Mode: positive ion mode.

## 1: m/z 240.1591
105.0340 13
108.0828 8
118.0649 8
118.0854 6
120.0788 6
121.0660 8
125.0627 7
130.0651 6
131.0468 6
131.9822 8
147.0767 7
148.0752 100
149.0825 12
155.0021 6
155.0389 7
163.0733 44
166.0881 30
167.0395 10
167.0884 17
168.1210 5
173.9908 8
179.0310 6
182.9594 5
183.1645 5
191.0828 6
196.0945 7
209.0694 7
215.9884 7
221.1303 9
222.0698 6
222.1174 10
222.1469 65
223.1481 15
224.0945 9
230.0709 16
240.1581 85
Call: Assigned ions: 130.0651 C9H8N+, 118.0854 C5H12NO2+, 118.0649 C8H8N+, 105.0340 C7H5O+. Ion formula C13H22NO3+; adduct and structure open. Eluted at 39 s.

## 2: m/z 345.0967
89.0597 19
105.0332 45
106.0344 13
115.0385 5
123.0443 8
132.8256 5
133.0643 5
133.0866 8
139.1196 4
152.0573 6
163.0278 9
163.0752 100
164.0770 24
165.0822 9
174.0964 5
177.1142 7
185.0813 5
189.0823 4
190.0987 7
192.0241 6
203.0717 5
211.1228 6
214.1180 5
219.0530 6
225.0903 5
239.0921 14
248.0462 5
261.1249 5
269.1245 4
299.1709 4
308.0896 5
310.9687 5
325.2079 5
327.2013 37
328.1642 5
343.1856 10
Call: Assigned ions: 163.0752 C10H11O2+, 105.0332 C7H5O+, 89.0597 C4H9O2+. Ion formula probably C18H17O7+. Eluted at 129 s.

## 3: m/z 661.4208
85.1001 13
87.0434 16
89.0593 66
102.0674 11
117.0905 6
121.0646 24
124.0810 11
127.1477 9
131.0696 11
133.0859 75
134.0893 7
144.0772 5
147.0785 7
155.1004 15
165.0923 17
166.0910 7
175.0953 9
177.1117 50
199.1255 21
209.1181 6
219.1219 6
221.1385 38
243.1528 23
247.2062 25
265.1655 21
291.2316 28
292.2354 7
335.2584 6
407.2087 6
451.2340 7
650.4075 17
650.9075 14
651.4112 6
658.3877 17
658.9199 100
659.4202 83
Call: Low-mass fragments fit 133.0859 C6H13O3+, 127.1477 C9H19+, 89.0593 C4H9O2+, 87.0434 C4H7O2+, 85.1001 C6H13+. Commonly read as 133.0859 (polyethylene glycol unit), 89.0593 (polyethylene glycol unit), though other structures fit. Formula: undetermined. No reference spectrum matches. Eluted at 369 s.

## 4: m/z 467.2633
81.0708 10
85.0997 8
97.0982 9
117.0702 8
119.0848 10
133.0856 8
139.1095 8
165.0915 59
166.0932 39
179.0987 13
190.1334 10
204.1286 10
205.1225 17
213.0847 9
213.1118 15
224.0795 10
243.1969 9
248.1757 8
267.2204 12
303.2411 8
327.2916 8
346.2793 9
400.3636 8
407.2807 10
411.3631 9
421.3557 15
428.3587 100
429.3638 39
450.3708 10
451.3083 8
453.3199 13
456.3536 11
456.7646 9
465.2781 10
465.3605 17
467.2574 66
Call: Low-mass fragments fit 119.0848 C9H11+, 117.0702 C9H9+. Formula: undetermined. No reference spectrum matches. Eluted at 442 s.

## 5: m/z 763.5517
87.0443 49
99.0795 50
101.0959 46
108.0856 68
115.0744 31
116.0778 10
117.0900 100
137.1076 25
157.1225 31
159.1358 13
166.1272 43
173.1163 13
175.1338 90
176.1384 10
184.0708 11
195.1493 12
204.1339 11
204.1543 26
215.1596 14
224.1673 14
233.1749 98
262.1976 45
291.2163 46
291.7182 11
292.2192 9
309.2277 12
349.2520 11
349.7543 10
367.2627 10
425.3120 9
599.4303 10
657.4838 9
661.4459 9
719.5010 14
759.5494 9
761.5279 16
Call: Low-mass fragments fit 157.1225 C9H17O2+, 137.1076 C8H13N2+, 87.0443 C4H7O2+. Formula: undetermined. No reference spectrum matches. Eluted at 518 s.

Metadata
Organism or sample type: Homo sapiens
Acquired on: maXis
This injection: material: feces
Dataset: Danone fermentation study
Tags: fecal, fermentation, fermented foods
